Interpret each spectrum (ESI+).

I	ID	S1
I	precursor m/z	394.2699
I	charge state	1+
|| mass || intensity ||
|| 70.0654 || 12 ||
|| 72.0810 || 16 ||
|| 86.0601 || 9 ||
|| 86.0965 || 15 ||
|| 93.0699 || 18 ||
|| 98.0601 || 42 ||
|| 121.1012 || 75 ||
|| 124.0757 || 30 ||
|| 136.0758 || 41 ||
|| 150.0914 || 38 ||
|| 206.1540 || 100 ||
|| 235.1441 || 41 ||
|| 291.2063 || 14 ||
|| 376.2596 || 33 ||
Best ion formula, uncertain: C21H36N3O4+. Retention 2.8 min.
Peak assignments: 70.0654 C4H8N+ | 72.0810 C4H10N+ | 86.0601 C4H8NO+ | 86.0965 C5H12N+ | 93.0699 C7H9+ | 98.0601 C5H8NO+ | 121.1012 C9H13+ | 124.0757 C7H10NO+ | 136.0758 C8H10NO+ | 150.0914 C9H12NO+ | 206.1540 C13H20NO+ | 235.1441 C13H19N2O2+ | 291.2063 C17H27N2O2+ | 376.2596 C21H34N3O3+ (loss of H2O)

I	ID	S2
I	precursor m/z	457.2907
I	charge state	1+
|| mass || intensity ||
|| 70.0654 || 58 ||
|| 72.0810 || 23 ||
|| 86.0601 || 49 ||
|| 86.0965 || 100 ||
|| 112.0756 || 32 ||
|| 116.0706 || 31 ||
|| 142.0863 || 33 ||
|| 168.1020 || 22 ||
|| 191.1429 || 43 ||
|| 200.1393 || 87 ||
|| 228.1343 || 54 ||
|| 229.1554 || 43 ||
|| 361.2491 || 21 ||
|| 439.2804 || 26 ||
C23H41N2O7+; most likely C23H40N2O7 as [M+H]+. No structure assigned. Retention 2.9 min.
Peak assignments: 70.0654 C4H8N+ | 72.0810 C4H10N+ | 86.0601 C4H8NO+ | 86.0965 C5H12N+ | 112.0756 C6H10NO+ | 116.0706 C5H10NO2+ | 142.0863 C7H12NO2+ | 168.1020 C9H14NO2+ | 191.1429 C13H19O+ | 229.1554 C11H21N2O3+ | 361.2491 C21H33N2O3+ (loss of C2H8O4) | 439.2804 C23H39N2O6+ (loss of H2O)

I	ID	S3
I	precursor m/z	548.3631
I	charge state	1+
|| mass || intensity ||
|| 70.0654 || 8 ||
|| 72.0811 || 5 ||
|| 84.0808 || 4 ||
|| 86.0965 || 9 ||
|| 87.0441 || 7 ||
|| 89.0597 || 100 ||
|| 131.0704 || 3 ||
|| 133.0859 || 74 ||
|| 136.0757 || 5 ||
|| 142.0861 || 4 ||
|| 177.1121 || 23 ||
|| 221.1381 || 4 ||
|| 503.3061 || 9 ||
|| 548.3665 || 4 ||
Best ion formula, uncertain: C24H54NO12+. Retention 2.9 min.
Peak assignments: 70.0654 C4H8N+ | 72.0811 C4H10N+ | 86.0965 C5H12N+ | 87.0441 C4H7O2+ | 89.0597 C4H9O2+ | 133.0859 C6H13O3+ | 136.0757 C8H10NO+ | 142.0861 C7H12NO2+ | 177.1121 C8H17O4+ | 503.3061 C22H47O12+ (loss of C2H7N) | 548.3665 C24H54NO12+ precursor

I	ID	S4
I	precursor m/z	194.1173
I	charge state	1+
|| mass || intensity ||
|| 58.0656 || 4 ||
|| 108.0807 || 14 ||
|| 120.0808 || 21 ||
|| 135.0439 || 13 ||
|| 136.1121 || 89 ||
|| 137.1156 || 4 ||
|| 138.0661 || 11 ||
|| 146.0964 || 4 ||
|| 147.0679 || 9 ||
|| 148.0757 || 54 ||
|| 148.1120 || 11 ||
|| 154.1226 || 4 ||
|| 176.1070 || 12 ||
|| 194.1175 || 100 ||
[M+H]+ of C11H15NO2; best candidate, uncertain: N-(2-ethyl-6-methylphenyl)-2-hydroxyacetamide, CCc1cccc(C)c1NC(=O)CO. Retention 3.0 min.
Structure candidates for C11H15NO2 [M+H]+, most likely first: N-(2-ethyl-6-methylphenyl)-2-hydroxyacetamide, CCc1cccc(C)c1NC(=O)CO (0.61) | something else (0.39)
Peak assignments: 58.0656 C3H8N+ | 108.0807 C7H10N+ (loss of C4H6O2) | 120.0808 C8H10N+ (loss of C3H6O2) | 135.0439 C8H7O2+ (loss of C3H9N) | 136.1121 C9H14N+ (loss of C2H2O2) | 146.0964 C10H12N+ (loss of CH4O2) | 148.0757 C9H10NO+ (loss of C2H6O) | 148.1120 C10H14N+ (loss of CH2O2) | 176.1070 C11H14NO+ (loss of H2O) | 194.1175 C11H16NO2+ precursor

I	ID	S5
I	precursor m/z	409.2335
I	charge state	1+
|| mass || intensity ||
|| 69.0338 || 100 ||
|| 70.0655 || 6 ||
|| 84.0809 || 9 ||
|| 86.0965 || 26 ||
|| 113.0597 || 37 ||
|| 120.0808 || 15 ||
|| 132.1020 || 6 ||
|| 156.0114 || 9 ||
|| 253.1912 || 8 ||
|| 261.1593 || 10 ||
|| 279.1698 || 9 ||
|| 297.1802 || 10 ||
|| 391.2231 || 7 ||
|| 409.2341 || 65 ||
Best ion formula, uncertain: C21H33N2O6+. Retention 2.8 min.
Structure candidates for C21H32N2O6 [M+H]+, most likely first: CC(C)CNCC(O)C(Cc1ccc(O)cc1)NC(=O)OC1COC2OCCC12 (0.11) | something else (0.89)
Peak assignments: 69.0338 C4H5O+ | 70.0655 C4H8N+ | 84.0809 C5H10N+ | 86.0965 C5H12N+ | 113.0597 C6H9O2+ | 120.0808 C8H10N+ | 132.1020 C6H14NO2+ | 253.1912 C14H25N2O2+ | 261.1593 C15H21N2O2+ | 279.1698 C15H23N2O3+ | 297.1802 C15H25N2O4+ | 391.2231 C21H31N2O5+ (loss of H2O) | 409.2341 C21H33N2O6+ precursor

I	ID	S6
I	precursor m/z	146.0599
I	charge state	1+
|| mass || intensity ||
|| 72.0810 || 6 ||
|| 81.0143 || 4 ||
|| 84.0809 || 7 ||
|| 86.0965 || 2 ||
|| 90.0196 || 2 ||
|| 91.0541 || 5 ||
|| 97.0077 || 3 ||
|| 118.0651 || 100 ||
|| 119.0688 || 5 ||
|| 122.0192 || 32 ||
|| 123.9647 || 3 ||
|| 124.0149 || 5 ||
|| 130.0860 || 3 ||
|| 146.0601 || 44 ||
The ion is C9H8NO+. Class: Indoles and derivatives. This scan alone may not settle the call. Retention 3.0 min.
Peak assignments: 91.0541 C7H7+ (loss of C2HNO) | 118.0651 C8H8N+ (loss of CO) | 146.0601 C9H8NO+ precursor

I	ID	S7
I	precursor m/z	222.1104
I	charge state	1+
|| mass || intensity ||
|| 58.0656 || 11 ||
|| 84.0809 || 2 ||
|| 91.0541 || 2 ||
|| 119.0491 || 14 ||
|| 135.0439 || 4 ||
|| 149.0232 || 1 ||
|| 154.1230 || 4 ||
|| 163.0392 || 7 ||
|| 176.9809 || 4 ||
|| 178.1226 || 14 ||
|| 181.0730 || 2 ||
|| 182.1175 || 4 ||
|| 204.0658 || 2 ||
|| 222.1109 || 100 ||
Low-mass fragments fit 154.1230 C9H16NO+, 91.0541 C7H7+, 84.0809 C5H10N+, 58.0656 C3H8N+. Commonly read as 91.0541 (benzyl or tropylium), though other structures fit. No formula scored well. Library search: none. Retention 2.9 min.

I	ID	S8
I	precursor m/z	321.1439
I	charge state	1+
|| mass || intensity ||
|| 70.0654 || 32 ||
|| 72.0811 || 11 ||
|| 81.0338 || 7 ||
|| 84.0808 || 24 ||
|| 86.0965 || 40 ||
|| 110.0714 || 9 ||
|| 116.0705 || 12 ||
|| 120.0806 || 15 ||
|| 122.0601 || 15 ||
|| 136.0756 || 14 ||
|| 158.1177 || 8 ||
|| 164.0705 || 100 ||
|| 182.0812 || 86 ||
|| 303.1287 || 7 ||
Best ion formula, uncertain: C16H21N2O5+. The call may need more than this one scan. Retention 2.8 min.
Peak assignments: 70.0654 C4H8N+ | 72.0811 C4H10N+ | 81.0338 C5H5O+ | 84.0808 C5H10N+ | 86.0965 C5H12N+ | 116.0705 C5H10NO2+ | 120.0806 C8H10N+ | 122.0601 C7H8NO+ | 136.0756 C8H10NO+ | 158.1177 C8H16NO2+ | 164.0705 C9H10NO2+ | 182.0812 C9H12NO3+

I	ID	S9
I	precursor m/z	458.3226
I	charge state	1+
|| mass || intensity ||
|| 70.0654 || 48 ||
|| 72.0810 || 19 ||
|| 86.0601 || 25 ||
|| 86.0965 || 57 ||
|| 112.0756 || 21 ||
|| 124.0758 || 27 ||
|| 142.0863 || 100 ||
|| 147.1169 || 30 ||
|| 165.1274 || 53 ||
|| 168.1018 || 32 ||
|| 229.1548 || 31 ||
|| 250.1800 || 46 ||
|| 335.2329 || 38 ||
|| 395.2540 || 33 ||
Best ion formula, uncertain: C23H44N3O6+. Retention 3.0 min.
Peak assignments: 70.0654 C4H8N+ | 72.0810 C4H10N+ | 86.0601 C4H8NO+ | 86.0965 C5H12N+ | 112.0756 C6H10NO+ | 124.0758 C7H10NO+ | 142.0863 C7H12NO2+ | 147.1169 C11H15+ | 165.1274 C11H17O+ | 168.1018 C9H14NO2+ | 229.1548 C11H21N2O3+ | 250.1800 C15H24NO2+ | 395.2540 C21H35N2O5+ (loss of C2H9NO)

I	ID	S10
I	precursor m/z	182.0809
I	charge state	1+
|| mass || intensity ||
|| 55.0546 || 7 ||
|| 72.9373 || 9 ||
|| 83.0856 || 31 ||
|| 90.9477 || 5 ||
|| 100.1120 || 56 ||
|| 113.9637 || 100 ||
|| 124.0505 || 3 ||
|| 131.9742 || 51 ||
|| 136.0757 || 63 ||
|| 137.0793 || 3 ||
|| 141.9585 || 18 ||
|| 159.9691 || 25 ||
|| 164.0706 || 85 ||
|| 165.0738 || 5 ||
Best ion formula, uncertain: C9H12NO3+. Retention 2.9 min.

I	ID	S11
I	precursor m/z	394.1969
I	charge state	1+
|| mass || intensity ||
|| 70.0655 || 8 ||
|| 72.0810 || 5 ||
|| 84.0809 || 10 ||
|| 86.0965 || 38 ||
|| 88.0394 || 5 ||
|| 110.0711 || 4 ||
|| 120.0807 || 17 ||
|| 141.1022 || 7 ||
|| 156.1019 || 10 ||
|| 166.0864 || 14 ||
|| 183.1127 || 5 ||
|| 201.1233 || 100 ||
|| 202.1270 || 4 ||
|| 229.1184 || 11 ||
Tentatively Asp-Ile-Phe, CCC(C)C(NC(=O)C(N)CC(=O)O)C(=O)NC(Cc1ccccc1)C(=O)O or a related isomer (C19H27N3O6, [M+H]+). Retention 3.0 min.
Structure candidates for C19H27N3O6 [M+H]+, most likely first: Asp-Ile-Phe, CCC(C)C(NC(=O)C(N)CC(=O)O)C(=O)NC(Cc1ccccc1)C(=O)O (0.51) | Asp-Leu-Phe, CC(C)CC(NC(=O)C(N)CC(=O)O)C(=O)NC(Cc1ccccc1)C(=O)O (0.07) | something else (0.42)
Peak assignments: 70.0655 C4H8N+ | 72.0810 C4H10N+ | 84.0809 C5H10N+ | 86.0965 C5H12N+ | 88.0394 C3H6NO2+ | 110.0711 C5H8N3+ | 120.0807 C8H10N+ | 141.1022 C7H13N2O+ | 156.1019 C8H14NO2+ | 166.0864 C9H12NO2+ | 183.1127 C9H15N2O2+ | 201.1233 C9H17N2O3+ | 229.1184 C10H17N2O4+

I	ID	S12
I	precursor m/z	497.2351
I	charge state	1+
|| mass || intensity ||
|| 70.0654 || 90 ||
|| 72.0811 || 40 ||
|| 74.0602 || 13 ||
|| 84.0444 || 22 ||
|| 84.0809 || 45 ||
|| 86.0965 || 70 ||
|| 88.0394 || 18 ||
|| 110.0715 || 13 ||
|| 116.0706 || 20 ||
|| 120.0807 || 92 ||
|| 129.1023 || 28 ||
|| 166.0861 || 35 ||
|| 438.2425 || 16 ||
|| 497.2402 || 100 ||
Low-mass fragments fit 129.1023 C6H13N2O+, 120.0807 C8H10N+, 116.0706 C5H10NO2+, 110.0715 C5H8N3+, 88.0394 C3H6NO2+, 86.0965 C5H12N+, 84.0809 C5H10N+, 84.0444 C4H6NO+, 74.0602 C3H8NO+, 72.0811 C4H10N+, 70.0654 C4H8N+. Commonly read as 120.0807 (phenylalanine immonium), 86.0965 (leucine or isoleucine immonium), 84.0809 (lysine or pipecolate immonium), though other structures fit. Formula candidates: C21H33N6O8+, score 0.09. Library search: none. Retention 2.8 min.

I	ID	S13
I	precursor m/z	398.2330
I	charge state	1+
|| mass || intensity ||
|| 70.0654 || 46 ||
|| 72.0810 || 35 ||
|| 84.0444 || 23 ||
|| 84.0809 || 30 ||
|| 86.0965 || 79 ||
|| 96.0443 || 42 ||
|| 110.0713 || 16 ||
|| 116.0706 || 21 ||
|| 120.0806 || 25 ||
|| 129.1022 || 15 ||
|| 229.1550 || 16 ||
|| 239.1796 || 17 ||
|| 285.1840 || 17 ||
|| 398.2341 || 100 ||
Formula candidates: C24H32NO4+, score 0.68. The first would be C24H31NO4 as [M+H]+. If C24H32NO4+: peaks explained: 285.1840 C19H25O2+, 239.1796 C18H23+, 120.0806 C8H10N+, 116.0706 C5H10NO2+, 96.0443 C5H6NO+, 86.0965 C5H12N+, 84.0809 C5H10N+, 84.0444 C4H6NO+, 72.0810 C4H10N+, 70.0654 C4H8N+. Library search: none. Retention 3.0 min.

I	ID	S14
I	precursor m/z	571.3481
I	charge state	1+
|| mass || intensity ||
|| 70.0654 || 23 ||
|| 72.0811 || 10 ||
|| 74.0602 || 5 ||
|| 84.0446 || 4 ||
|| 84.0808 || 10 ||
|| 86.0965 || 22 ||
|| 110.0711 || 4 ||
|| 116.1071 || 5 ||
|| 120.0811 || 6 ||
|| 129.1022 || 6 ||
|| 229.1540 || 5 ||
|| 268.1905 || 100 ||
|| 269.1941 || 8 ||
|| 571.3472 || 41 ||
Low-mass fragments fit 129.1022 C6H13N2O+, 120.0811 C8H10N+, 86.0965 C5H12N+, 84.0808 C5H10N+, 74.0602 C3H8NO+, 72.0811 C4H10N+, 70.0654 C4H8N+. Commonly read as 86.0965 (leucine or isoleucine immonium), 70.0654 (proline immonium), though other structures fit. Formula candidates: C31H47N4O6+, score 0.12. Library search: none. Retention 2.8 min.

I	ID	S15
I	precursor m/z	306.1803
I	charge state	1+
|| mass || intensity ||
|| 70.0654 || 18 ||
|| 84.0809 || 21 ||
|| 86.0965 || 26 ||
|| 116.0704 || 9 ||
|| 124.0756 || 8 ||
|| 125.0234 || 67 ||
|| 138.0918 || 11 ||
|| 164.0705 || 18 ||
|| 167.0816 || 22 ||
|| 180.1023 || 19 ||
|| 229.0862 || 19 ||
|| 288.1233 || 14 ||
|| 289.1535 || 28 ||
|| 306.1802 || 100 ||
Best ion formula, uncertain: C16H24N3O3+. Retention 2.9 min.
Peak assignments: 70.0654 C4H8N+ | 84.0809 C5H10N+ | 86.0965 C5H12N+ | 116.0704 C5H10NO2+ | 124.0756 C7H10NO+ | 125.0234 C6H5O3+ | 138.0918 C8H12NO+ | 164.0705 C9H10NO2+ | 167.0816 C8H11N2O2+ | 180.1023 C10H14NO2+ | 289.1535 C16H21N2O3+ (loss of NH3) | 306.1802 C16H24N3O3+ precursor

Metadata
Source: Homo sapiens
Mass spectrometer: Q Exactive
Method: C18 RP UHPLC positive, Q Exactive
Material: stool
Treatment: stored in buffer
Data set: Neurogerm Core buffer-stored samples.
Keywords: GNPS, Metabolomics, Stool, Feces, Buffered, Optimization
